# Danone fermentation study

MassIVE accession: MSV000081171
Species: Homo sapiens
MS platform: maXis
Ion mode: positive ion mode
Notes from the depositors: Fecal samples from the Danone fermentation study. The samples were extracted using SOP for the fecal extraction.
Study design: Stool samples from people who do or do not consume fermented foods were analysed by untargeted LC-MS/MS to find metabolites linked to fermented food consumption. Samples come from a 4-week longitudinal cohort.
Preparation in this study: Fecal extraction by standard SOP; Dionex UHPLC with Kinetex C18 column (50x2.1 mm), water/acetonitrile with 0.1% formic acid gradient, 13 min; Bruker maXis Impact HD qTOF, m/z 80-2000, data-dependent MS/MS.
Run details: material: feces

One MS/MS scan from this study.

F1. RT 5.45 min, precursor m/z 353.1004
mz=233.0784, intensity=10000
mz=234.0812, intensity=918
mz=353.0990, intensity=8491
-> Ion formula probably C18H18NaO6+. Estimated probability 0.57.
Peaks:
233.0784 C11H14NaO4+
353.0990 C18H18NaO6+ precursor
Chance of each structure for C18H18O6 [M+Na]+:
O=C(OCCOCCOC(=O)c1ccccc1O)c1ccccc1 (in silico) (13%)
something else (87%)
